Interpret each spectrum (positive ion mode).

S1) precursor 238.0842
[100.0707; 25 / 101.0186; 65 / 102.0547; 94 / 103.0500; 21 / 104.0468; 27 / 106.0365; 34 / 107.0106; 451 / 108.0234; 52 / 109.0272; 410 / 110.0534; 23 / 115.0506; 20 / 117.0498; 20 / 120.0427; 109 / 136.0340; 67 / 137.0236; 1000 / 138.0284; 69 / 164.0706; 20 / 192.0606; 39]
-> Small ions: 102.0547 C4H8NO2+. Candidate ion formulas, none certain: C10H12N3O4+ 0.36. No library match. Observed at 9.3 min.

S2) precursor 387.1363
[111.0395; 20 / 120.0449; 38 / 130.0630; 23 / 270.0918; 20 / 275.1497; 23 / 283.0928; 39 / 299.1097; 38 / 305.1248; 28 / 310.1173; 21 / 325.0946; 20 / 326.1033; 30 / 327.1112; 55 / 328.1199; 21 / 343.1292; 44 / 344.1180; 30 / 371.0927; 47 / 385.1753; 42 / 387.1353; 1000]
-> No confident formula. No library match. Observed at 9.2 min.

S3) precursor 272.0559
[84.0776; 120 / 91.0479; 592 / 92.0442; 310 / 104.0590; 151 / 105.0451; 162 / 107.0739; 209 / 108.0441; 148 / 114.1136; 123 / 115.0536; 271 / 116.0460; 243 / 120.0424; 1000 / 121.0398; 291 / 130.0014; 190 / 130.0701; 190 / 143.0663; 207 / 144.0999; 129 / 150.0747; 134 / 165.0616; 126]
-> No confident formula. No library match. Observed at 9.2 min.

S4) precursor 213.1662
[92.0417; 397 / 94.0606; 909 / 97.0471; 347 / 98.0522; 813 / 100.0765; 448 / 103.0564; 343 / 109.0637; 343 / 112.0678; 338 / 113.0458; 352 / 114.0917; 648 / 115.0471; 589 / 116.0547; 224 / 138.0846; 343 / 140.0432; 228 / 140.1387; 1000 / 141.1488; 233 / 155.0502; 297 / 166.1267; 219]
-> No confident formula. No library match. Observed at 9.3 min.

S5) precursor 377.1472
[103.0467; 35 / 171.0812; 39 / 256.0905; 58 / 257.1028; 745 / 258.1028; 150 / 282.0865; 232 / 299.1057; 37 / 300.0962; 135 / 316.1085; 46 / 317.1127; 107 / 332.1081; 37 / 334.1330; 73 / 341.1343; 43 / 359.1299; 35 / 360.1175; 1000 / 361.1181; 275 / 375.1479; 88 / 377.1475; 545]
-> Likely Riboflavin, Cc1cc2nc3c(=O)[nH]c(=O)nc-3n(CC(O)C(O)C(O)CO)c2cc1C (C17H20N4O6, [M+H]+). (p = 0.73). Observed at 9.1 min.
Fragment ions: 377.1475: C17H21N4O6+ (precursor); 360.1175: C17H18N3O6+ loss of NH3; 317.1127: C16H17N2O5+ loss of CH4N2O; 300.0962: C15H14N3O4+ loss of C2H7NO2; 282.0865: C15H12N3O3+ loss of C2H9NO3
Candidates for C17H20N4O6 [M+H]+, with the chance of each: 73% Riboflavin, Cc1cc2nc3c(=O)[nH]c(=O)nc-3n(CC(O)C(O)C(O)CO)c2cc1C; 5% Cc1cc(CC(O)C(O)C(O)CO)c2nc3[nH]c(=O)[nH]c(=O)c3nc2c1C; 22% not listed

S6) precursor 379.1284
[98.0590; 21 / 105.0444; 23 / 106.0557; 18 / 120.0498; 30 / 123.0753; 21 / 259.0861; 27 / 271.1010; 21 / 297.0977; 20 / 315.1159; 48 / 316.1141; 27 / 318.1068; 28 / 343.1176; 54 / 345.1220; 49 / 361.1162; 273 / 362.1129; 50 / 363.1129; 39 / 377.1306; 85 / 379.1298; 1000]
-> Tentative composition C19H20N2NaO5+. Another ion of the same compound would help confirm this. Observed at 8.9 min.

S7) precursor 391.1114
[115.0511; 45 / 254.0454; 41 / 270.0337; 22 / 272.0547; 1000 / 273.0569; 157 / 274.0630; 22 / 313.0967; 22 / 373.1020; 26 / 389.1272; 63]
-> Candidate ion formulas, none certain: C19H17F2N2O5+ 0.36. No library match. Observed at 9.2 min.

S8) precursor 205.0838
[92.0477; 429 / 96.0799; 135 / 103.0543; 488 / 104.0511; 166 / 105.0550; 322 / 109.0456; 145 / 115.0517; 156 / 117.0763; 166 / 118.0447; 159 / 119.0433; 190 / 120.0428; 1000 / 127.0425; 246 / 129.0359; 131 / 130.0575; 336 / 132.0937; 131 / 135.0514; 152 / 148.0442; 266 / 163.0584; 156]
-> Small ions: 105.0550 C4H9O3+. No confident formula. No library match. Observed at 8.9 min.

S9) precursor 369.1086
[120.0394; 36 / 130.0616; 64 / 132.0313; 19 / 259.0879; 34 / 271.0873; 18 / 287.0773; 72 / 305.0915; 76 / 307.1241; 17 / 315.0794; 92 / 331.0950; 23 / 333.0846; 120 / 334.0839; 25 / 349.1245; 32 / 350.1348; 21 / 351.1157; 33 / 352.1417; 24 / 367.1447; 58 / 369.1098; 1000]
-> Precursor loses 2 H2O to 333.0846, CH2O2 + H2O to 305.0915. No confident formula. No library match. Observed at 9.0 min.

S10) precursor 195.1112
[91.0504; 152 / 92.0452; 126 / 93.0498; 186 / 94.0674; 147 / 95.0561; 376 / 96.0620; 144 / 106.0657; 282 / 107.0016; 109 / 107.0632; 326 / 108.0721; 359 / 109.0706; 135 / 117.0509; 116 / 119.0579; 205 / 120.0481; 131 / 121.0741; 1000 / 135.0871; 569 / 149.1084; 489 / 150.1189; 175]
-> No confident formula. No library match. Observed at 9.1 min.

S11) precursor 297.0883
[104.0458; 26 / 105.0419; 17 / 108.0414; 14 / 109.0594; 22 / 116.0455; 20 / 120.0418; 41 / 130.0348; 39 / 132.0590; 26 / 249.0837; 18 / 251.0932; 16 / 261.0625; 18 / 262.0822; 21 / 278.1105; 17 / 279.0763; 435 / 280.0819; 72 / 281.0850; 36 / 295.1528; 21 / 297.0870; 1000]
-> Tentative composition C16H13N2O4+. (p = 0.60). Observed at 9.0 min.
Fragment ions: 297.0870: C16H13N2O4+ (precursor); 279.0763: C16H11N2O3+ loss of H2O

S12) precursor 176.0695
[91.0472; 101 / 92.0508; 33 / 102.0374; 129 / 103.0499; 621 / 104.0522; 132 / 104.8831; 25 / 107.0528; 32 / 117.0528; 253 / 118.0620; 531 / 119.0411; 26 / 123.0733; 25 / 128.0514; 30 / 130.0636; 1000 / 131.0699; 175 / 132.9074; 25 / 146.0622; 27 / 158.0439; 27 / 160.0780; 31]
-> Precursor loses CH2O2 to 130.0636. No confident formula. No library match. Observed at 8.7 min.

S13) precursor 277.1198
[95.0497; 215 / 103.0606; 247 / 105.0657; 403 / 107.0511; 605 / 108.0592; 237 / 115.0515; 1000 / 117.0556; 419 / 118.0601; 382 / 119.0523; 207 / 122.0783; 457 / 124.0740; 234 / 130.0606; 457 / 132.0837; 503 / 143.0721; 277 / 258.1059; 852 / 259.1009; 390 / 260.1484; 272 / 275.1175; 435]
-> Ion C14H17N2O4+, likely [M+H]+ of C14H16N2O4; structure open. Observed at 9.0 min.

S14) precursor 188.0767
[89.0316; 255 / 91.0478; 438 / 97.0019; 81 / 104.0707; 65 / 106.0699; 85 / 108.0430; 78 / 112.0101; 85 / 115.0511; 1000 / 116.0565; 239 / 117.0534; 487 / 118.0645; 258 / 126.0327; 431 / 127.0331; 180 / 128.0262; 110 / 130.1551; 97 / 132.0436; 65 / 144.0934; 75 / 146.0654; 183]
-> Precursor loses C2H2O to 146.0654. No confident formula. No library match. Observed at 9.1 min.

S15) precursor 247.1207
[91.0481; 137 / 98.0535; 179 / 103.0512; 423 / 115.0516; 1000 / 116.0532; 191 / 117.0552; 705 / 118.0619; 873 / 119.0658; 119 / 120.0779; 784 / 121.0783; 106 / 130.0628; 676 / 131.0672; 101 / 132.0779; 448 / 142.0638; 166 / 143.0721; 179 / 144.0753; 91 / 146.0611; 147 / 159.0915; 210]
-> Small ions: 159.0915 C10H11N2+. No confident formula. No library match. Observed at 9.1 min.

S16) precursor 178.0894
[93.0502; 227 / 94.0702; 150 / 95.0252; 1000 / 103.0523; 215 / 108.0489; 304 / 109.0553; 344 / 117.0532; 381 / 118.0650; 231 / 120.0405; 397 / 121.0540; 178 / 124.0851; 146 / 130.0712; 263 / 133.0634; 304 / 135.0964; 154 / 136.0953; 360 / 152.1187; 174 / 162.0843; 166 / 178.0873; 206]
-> No confident formula. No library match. Observed at 9.0 min.

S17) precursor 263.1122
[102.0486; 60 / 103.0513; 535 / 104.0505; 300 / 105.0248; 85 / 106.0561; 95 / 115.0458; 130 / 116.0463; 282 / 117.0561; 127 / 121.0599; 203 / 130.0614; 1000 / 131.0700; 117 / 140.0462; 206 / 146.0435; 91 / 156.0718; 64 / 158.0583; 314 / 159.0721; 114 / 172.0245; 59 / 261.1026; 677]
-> Precursor loses C5H8O4 to 131.0700. Small ions: 104.0505 C7H6N+. No confident formula. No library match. Observed at 9.0 min.

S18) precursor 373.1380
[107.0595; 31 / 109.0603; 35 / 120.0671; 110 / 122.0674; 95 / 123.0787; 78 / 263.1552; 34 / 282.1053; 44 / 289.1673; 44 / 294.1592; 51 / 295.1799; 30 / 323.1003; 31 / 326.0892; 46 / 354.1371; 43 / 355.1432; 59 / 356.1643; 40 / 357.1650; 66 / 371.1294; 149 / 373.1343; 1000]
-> No confident formula. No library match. Observed at 8.8 min.

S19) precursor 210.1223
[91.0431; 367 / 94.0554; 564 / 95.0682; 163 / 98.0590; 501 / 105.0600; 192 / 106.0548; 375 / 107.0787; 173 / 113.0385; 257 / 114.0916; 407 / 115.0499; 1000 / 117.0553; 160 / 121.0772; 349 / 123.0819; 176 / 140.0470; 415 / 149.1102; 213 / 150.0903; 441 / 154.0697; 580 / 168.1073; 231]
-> Small ions: 115.0499 C4H7N2O2+. No confident formula. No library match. Observed at 8.9 min.

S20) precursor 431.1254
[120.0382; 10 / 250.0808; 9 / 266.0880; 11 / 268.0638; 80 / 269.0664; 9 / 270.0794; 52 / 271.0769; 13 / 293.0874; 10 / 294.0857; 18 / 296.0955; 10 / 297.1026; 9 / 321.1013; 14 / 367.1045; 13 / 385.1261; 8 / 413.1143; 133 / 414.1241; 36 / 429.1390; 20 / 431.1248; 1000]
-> Precursor loses H2O to 413.1143. Candidate ion formulas, none certain: C16H23N4O8S+ 0.13. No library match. Observed at 8.8 min.

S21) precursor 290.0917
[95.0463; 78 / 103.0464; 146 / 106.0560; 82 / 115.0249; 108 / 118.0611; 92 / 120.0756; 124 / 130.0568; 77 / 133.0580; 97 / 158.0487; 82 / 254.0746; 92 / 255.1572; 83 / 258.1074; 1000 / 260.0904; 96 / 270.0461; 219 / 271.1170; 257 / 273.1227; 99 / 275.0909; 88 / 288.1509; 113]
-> No confident formula. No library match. Observed at 9.0 min.

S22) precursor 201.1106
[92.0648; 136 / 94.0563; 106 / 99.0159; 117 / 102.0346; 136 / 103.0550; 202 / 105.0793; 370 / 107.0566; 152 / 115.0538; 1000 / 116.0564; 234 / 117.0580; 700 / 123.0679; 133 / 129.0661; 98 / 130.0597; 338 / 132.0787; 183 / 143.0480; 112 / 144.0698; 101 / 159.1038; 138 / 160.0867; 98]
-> No confident formula. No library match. Observed at 9.2 min.

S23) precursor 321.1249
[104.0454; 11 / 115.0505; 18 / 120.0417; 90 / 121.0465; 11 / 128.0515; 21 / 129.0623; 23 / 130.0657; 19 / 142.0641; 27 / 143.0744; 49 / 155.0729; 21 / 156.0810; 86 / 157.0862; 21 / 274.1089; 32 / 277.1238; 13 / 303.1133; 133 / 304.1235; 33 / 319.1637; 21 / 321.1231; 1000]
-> Ion C19H17N2O3+, likely [M+H]+ of C19H16N2O3; structure open. (p = 0.89). Observed at 9.3 min.
Fragment ions: 321.1231: C19H17N2O3+ (precursor); 303.1133: C19H15N2O2+ loss of H2O; 274.1089: C18H14N2O+•; 156.0810: C11H10N+; 155.0729: C11H9N+•; 143.0744: C10H9N+•; 142.0641: C10H8N+; 130.0657: C9H8N+; 115.0505: C4H7N2O2+
Candidates for C19H16N2O3 [M+H]+, with the chance of each: 5% 2-(3-isoquinolin-7-ylpropanoylamino)benzoic acid, O=C(CCc1ccc2ccncc2c1)Nc1ccccc1C(=O)O; 5% 2-(3-isoquinolin-6-ylpropanoylamino)benzoic acid, O=C(CCc1ccc2cnccc2c1)Nc1ccccc1C(=O)O; 3% 2-[4-(4-hydroxyanilino)anilino]benzoic acid, O=C(O)c1ccccc1Nc1ccc(Nc2ccc(O)cc2)cc1; 87% not listed

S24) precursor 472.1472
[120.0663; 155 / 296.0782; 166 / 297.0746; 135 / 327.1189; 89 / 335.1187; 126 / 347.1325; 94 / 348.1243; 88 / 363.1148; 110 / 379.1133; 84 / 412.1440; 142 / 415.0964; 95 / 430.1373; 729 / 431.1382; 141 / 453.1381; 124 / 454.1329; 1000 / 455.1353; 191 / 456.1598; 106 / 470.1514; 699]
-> Precursor loses H2O to 454.1329, C2H2O to 430.1373. Small ions: 120.0663 C4H10NO3+. No confident formula. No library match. Observed at 9.0 min.

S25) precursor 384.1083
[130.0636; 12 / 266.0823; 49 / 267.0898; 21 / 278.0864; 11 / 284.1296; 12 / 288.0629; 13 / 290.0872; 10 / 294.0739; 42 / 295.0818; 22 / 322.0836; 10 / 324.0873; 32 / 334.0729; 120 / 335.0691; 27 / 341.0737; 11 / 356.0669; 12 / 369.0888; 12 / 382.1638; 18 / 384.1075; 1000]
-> Tentative composition C20H18NO7+. (p = 0.69). Observed at 9.4 min.
Fragment ions: 384.1075: C20H18NO7+ (precursor); 334.0729: C19H12NO5+ loss of CH6O2; 324.0873: C18H14NO5+ loss of C2H4O2; 295.0818: C14H15O7+ loss of C6H3N; 294.0739: C14H14O7+•; 288.0629: C15H12O6+•; 284.1296: C17H18NO3+ loss of C3O4; 267.0898: C16H13NO3+•; 266.0823: C16H12NO3+

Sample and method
Organism or sample type: Bacillus velezensis
Instrument: micrOTOF-Q II
Preparation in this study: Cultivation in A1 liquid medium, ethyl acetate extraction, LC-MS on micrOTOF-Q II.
Sample: medium: A1 liquid medium; extract: ethyl acetate; material: culture extract
Study: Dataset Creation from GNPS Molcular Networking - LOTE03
